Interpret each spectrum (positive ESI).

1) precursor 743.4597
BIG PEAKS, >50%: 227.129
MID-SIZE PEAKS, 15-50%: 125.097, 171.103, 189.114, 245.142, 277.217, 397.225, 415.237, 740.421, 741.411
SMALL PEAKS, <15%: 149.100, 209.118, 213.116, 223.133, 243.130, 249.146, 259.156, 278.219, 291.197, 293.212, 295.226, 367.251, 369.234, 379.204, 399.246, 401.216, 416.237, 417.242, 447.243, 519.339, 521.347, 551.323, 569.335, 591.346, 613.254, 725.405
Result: Tentative composition C39H67O13+. Elutes at 7.1 min.
Assigned peaks: 125.097 C8H13O+ | 171.103 C9H15O3+ | 189.114 C9H17O4+ | 209.118 C12H17O3+ | 223.133 C13H19O3+ | 227.129 C12H19O4+ | 259.156 C13H23O5+ | 277.217 C18H29O2+ | 291.197 C18H27O3+ | 293.212 C18H29O3+ | 295.226 C18H31O3+ | 367.251 C21H35O5+ | 397.225 C21H33O7+ | 401.216 C20H33O8+ | 447.243 C18H39O12+ | 521.347 C30H49O7+ | 551.323 C30H47O9+ | 569.335 C30H49O10+

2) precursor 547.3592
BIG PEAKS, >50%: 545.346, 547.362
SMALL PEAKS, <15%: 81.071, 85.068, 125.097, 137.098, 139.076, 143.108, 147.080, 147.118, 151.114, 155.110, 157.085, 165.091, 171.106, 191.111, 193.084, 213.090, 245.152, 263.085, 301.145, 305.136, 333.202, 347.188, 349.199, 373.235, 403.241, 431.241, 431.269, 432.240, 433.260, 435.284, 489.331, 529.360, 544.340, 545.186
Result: Tentative composition C30H52NaO7+. This scan alone may not settle the call. Elutes at 6.8 min.

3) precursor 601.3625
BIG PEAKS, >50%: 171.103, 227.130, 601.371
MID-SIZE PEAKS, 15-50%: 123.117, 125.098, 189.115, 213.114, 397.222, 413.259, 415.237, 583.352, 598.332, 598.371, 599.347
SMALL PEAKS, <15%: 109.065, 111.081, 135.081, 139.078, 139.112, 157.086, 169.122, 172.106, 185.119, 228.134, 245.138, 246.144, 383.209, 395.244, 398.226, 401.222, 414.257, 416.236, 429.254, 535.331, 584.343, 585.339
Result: Losses from the precursor: H2O to 583.352. Fragments with one fitting formula: 125.098 C8H13O+, 123.117 C9H15+, 111.081 C7H11O+. Elutes at 6.8 min.

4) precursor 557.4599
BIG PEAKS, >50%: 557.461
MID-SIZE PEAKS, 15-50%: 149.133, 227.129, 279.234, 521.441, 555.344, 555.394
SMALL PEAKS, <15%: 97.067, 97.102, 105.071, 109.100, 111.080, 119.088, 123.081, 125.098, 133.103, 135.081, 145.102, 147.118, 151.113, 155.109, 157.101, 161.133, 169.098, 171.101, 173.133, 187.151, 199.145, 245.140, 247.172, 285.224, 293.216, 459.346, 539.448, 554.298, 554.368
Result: Tentative composition C36H61O4+. Elutes at 7.1 min.

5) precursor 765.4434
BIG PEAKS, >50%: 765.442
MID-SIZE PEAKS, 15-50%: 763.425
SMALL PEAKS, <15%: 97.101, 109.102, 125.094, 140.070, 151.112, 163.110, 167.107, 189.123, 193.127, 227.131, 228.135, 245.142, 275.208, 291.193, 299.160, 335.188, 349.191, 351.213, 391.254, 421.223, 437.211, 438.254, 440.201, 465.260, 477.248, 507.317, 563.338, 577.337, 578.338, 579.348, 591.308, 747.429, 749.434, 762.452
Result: Fragments with one fitting formula: 109.102 C8H13+, 97.101 C7H13+. Elutes at 7.1 min.

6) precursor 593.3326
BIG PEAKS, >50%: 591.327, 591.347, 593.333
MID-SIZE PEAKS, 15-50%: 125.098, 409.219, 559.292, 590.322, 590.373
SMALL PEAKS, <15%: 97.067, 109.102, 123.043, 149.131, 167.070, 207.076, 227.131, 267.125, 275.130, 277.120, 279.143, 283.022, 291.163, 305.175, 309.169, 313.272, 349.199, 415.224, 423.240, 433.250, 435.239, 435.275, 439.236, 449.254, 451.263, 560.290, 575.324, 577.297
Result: Losses from the precursor: H2O to 575.324. Fragments with one fitting formula: 125.098 C8H13O+, 109.102 C8H13+. Elutes at 6.9 min.

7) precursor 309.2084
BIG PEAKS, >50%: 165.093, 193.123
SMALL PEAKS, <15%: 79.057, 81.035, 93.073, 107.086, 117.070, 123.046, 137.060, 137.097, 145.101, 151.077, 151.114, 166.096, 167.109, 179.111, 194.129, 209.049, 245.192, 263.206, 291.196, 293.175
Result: Tentative composition C18H29O4+. This scan alone may not settle the call. Some main peaks are unassigned, so the spectrum may be mixed. Elutes at 7.0 min.

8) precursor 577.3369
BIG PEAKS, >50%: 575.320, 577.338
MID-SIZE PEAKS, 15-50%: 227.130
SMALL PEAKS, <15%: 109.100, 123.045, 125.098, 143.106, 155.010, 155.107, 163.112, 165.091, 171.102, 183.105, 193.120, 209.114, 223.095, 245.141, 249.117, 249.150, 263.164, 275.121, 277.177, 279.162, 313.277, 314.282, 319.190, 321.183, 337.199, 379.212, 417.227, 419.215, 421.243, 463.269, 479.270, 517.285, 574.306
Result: Fragments with one fitting formula: 123.045 C7H7O2+. Elutes at 6.8 min.

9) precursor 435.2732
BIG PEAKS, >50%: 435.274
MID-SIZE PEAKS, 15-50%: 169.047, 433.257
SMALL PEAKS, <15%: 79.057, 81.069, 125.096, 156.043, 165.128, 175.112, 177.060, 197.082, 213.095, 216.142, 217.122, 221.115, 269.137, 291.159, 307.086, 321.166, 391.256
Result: Tentative composition C23H40NaO6+. Elutes at 6.8 min.

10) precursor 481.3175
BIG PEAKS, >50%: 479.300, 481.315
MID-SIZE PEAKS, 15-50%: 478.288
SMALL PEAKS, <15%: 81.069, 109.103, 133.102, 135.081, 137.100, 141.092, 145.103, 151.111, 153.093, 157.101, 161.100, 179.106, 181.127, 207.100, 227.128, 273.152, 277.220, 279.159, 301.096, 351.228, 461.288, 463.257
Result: Fragments with one fitting formula: 157.101 C12H13+, 133.102 C10H13+, 81.069 C6H9+. Elutes at 6.9 min.

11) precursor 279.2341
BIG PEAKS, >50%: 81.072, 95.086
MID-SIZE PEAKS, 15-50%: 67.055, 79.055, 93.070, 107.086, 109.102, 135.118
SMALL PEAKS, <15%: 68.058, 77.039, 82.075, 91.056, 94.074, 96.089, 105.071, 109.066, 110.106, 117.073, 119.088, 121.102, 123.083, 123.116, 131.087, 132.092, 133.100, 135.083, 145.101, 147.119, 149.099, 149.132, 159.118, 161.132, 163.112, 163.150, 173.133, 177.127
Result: Likely the lipid FA 18:3 (C18H30O2, [M+H]+). Elutes at 7.1 min.
Assigned peaks: 67.055 C5H7+ | 79.055 C6H7+ | 93.070 C7H9+ | 95.086 C7H11+ | 107.086 C8H11+ | 109.102 C8H13+ | 121.102 C9H13+ | 131.087 C10H11+ | 135.118 C10H15+ | 149.132 C11H17+ | 163.112 C11H15O+

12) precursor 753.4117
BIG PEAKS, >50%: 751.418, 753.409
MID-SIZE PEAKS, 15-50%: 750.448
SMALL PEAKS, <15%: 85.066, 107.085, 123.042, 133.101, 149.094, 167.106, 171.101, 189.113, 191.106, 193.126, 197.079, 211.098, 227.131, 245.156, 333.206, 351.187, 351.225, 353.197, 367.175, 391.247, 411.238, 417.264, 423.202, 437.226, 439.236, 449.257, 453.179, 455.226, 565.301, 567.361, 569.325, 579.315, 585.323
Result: Fragments with one fitting formula: 133.101 C10H13+, 107.085 C8H11+. Elutes at 7.1 min.

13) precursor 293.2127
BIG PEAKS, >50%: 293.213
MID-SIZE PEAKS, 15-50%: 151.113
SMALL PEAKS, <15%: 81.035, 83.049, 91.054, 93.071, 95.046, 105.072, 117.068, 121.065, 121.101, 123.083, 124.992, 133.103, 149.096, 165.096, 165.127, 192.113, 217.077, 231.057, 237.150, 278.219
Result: Tentative composition C18H29O3+. Elutes at 6.8 min.
Assigned peaks: 83.049 C5H7O+ | 91.054 C7H7+ | 93.071 C7H9+ | 121.065 C8H9O+ | 121.101 C9H13+ | 133.103 C10H13+ | 149.096 C10H13O+ | 151.113 C10H15O+ | 237.150 C14H21O3+ (loss of C4H8) | 293.213 C18H29O3+ (precursor)

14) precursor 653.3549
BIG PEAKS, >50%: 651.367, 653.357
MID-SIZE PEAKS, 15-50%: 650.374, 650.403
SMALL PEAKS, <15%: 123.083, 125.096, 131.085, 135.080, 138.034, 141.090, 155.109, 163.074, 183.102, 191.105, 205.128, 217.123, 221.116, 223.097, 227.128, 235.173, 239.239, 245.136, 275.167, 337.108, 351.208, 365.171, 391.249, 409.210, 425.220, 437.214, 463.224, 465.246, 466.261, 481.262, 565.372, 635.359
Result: Tentative composition C32H54NaO12+. This ion alone may not settle the call. Elutes at 6.8 min.
Assigned peaks: 135.080 C9H11O+ | 141.090 C6H14NaO2+ | 163.074 C8H12NaO2+ | 183.102 C10H15O3+ | 191.105 C10H16NaO2+ | 217.123 C14H17O2+ | 221.116 C11H18NaO3+ | 223.097 C12H15O4+ | 227.128 C12H19O4+ | 239.239 C16H31O+ | 245.136 C10H22NaO5+ | 275.167 C17H23O3+ | 409.210 C18H33O10+ | 425.220 C22H33O8+ | 437.214 C21H34NaO8+ | 465.246 C23H38NaO8+ | 565.372 C30H54NaO8+ (loss of C2O4) | 653.357 C32H54NaO12+ (precursor)

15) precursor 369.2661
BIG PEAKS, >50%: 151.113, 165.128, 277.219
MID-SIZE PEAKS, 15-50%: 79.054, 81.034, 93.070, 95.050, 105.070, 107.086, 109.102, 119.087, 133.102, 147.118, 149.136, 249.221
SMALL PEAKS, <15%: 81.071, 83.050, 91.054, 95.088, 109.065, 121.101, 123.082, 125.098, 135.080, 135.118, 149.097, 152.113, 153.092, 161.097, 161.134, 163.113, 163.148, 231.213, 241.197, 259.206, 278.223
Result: Likely the lipid MG 18:3;O (C21H36O5, [M+H]+). Elutes at 7.0 min.
Assigned peaks: 79.054 C6H7+ | 81.034 C5H5O+ | 81.071 C6H9+ | 83.050 C5H7O+ | 91.054 C7H7+ | 93.070 C7H9+ | 95.050 C6H7O+ | 105.070 C8H9+ | 107.086 C8H11+ | 109.065 C7H9O+ | 109.102 C8H13+ | 119.087 C9H11+ | 121.101 C9H13+ | 123.082 C8H11O+ | 125.098 C8H13O+ | 133.102 C10H13+ | 135.118 C10H15+ | 147.118 C11H15+ | 149.097 C10H13O+ | 151.113 C10H15O+ | 153.092 C9H13O2+ | 161.097 C11H13O+ | 161.134 C12H17+ | 163.113 C11H15O+ | 163.148 C12H19+ | 165.128 C11H17O+ | 241.197 C18H25+ | 249.221 C17H29O+ | 259.206 C18H27O+ | 277.219 C18H29O2+ (loss of C3H8O3)

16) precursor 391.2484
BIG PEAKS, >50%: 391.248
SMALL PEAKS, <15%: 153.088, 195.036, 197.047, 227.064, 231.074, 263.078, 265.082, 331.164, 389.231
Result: Tentative composition C21H36NaO5+. This scan alone may not settle the call. Elutes at 6.8 min.

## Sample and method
Species: Homo sapiens
Mass spectrometer: maXis
Preparation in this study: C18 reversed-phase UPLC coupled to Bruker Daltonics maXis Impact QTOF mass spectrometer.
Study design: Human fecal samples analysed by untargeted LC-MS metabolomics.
This injection: method: C18 reversed-phase UPLC, Bruker maXis Impact QTOF; material: feces
Project: ONR - Human- QTOF
